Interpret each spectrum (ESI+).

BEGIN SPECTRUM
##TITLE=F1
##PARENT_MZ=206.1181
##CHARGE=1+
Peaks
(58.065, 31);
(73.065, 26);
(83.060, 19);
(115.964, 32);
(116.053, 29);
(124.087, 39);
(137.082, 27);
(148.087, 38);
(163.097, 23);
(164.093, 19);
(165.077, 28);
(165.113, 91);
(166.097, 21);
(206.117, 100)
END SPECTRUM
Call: Best ion formula, uncertain: C12H16NO2+. The call may need more than this one scan. Retention 12.0 min.

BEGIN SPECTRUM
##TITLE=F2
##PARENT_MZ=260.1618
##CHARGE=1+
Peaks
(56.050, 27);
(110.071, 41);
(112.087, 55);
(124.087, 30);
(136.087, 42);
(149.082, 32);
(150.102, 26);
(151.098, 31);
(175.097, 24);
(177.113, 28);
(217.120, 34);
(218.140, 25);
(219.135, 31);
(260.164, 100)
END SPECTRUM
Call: Small ions: 151.098 C7H11N4+, 149.082 C7H9N4+, 124.087 C6H10N3+, 112.087 C5H10N3+, 110.071 C5H8N3+, 56.050 C3H6N+. Candidate ion formulas, none certain: C12H18N7+ (score 0.23, explains 94%). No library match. Retention 11.4 min.

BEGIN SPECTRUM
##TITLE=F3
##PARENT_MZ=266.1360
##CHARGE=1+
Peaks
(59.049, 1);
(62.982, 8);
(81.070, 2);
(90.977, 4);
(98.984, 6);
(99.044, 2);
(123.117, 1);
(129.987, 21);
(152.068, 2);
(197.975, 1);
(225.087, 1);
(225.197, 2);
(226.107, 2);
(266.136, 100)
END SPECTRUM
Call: Small ions: 123.117 C9H15+, 99.044 C5H7O2+, 81.070 C6H9+, 59.049 C3H7O+. Formula: undetermined. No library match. Retention 12.0 min.

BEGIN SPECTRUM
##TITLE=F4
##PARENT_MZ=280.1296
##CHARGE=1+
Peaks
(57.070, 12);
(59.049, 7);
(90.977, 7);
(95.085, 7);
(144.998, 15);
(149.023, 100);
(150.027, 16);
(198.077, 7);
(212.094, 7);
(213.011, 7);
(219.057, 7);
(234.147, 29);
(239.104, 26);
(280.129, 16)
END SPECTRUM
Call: Small ions: 95.085 C7H11+, 59.049 C3H7O+, 57.070 C4H9+. Candidate ion formulas, none certain: C11H23NO5P+ (score 0.09, explains 51%). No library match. Retention 11.8 min.

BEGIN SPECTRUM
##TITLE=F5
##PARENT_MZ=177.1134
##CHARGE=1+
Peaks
(56.013, 23);
(95.060, 17) (C5H7N2+ (loss of C4H6N2));
(96.055, 10) (C4H6N3+ (loss of C5H7N));
(97.040, 25);
(97.076, 10) (C5H9N2+ (loss of C4H4N2));
(110.071, 9) (C5H8N3+ (loss of C4H5N));
(111.092, 5) (C6H11N2+ (loss of C3H2N2));
(120.056, 5) (C6H6N3+ (loss of C3H7N));
(136.087, 13) (C7H10N3+ (loss of C2H3N));
(137.082, 100) (C6H9N4+ (loss of C3H4));
(138.066, 11);
(138.102, 16) (C7H12N3+ (loss of C2HN));
(161.082, 6) (C8H9N4+ (loss of CH4));
(162.102, 7)
END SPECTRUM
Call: Best ion formula, uncertain: C9H13N4+. Another ion of the same compound would help confirm this. Confidence 0.88. Retention 10.8 min.

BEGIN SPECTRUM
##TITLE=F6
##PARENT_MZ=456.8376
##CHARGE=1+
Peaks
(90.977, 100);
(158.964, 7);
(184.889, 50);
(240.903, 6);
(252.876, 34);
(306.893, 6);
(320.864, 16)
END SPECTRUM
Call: Reads as inorganic or metal-containing ion. Confidence 0.80. Retention 12.1 min.

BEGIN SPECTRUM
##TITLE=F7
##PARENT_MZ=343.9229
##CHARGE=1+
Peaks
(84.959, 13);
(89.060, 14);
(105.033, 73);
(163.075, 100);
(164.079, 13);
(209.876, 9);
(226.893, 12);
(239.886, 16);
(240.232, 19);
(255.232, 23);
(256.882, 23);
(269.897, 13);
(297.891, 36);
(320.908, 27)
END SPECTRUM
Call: Reads as inorganic or metal-containing ion. Confidence 0.80. Retention 12.2 min.

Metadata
Source given for the study: built environment
Mass spectrometer: Q Exactive
Preparation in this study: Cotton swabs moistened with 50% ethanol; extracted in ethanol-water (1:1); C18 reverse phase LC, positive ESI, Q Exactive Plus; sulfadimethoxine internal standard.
This injection: extract: 50% ethanol; method: C18 positive ESI Q Exactive Plus; surface location: building_door_handle; material: metal surface swab; setting: research building
Title: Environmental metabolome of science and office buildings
Tags: built environment
